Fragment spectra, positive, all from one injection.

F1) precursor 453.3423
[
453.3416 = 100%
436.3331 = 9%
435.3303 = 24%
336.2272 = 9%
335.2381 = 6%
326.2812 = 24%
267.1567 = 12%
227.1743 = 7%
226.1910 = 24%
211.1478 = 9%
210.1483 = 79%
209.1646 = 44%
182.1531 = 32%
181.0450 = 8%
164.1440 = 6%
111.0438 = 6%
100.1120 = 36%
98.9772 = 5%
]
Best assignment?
Mass differences fit H2O to 435.3303. Ranked ion formulas (unconfirmed): C24H45N4O4+ (score 0.86, explains 80%). If right, neutral C24H44N4O4, [M+H]+. Under C24H45N4O4+: peaks explained: 435.3303 C24H43N4O3+, 336.2272 C18H30N3O3+, 227.1743 C12H23N2O2+, 226.1910 C12H24N3O+, 211.1478 C16H19+, 210.1483 C12H20NO2+, 209.1646 C12H21N2O+, 182.1531 C11H20NO+, 111.0438 C6H7O2+, 100.1120 C6H14N+. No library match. Elutes at 3.6 min.

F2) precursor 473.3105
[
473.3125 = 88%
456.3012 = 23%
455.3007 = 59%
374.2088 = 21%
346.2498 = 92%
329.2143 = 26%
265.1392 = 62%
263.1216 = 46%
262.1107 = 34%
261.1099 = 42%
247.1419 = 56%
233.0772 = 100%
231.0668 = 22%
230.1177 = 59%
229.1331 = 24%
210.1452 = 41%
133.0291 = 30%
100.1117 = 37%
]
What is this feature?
Mass differences fit H2O to 455.3007. Fragments with one fitting formula: 100.1117 C6H14N+. No confident formula. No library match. Elutes at 4.2 min.

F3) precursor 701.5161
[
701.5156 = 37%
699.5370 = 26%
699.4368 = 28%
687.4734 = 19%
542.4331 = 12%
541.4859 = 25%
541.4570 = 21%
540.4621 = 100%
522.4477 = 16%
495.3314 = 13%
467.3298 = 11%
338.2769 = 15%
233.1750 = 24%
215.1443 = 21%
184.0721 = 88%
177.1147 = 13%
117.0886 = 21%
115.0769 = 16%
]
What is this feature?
No confident formula. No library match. Elutes at 9.4 min.

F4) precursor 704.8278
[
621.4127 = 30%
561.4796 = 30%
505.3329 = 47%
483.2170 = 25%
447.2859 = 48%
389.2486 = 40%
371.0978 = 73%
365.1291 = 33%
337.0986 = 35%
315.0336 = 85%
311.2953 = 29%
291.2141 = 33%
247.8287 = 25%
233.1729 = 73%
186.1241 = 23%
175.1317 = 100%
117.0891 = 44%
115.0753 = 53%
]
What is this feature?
Fragments with one fitting formula: 115.0753 C6H11O2+. No confident formula. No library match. Elutes at 9.8 min.

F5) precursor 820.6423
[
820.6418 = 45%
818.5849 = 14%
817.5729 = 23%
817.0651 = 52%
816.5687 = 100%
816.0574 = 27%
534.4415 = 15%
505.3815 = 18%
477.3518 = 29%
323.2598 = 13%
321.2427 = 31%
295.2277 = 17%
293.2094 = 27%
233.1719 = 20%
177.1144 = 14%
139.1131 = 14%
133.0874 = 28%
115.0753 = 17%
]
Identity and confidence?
Fragments with one fitting formula: 115.0753 C6H11O2+. No confident formula. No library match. Elutes at 10.0 min.

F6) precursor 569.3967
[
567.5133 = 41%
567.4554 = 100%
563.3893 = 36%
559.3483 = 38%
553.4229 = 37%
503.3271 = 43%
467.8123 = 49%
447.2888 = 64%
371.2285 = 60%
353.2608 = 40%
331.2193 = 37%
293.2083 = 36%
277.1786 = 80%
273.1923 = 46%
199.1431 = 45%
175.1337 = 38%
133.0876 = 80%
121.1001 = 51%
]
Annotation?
Fragments with one fitting formula: 121.1001 C9H13+. No confident formula. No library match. Elutes at 10.3 min.

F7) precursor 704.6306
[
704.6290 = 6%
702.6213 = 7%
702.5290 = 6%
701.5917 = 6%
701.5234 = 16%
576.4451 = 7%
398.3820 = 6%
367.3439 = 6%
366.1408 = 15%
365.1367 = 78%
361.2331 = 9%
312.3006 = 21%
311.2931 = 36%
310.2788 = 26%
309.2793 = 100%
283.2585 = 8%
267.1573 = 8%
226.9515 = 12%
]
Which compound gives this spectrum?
Ranked ion formulas (unconfirmed): C41H87NO5P+ (score 0.09, explains 60%). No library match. Elutes at 12.1 min.

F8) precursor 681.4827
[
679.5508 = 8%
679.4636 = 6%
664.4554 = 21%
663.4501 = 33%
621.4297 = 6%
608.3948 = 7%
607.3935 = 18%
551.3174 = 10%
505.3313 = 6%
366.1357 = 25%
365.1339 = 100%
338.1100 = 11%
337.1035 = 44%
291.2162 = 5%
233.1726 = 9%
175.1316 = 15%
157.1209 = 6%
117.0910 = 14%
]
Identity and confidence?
Mass differences fit NH3 to 664.4554. Fragments with one fitting formula: 117.0910 C6H13O2+. No confident formula. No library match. Elutes at 12.8 min.

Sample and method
Organism: Homo sapiens
MS platform: maXis
Study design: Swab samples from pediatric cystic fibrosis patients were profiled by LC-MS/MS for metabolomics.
Clinical group: pediatric cystic fibrosis
Method: maXis LC-MS/MS
Dataset: Pediatric CF samples
Keywords: Cystic fibrosis, pediatric
Accession: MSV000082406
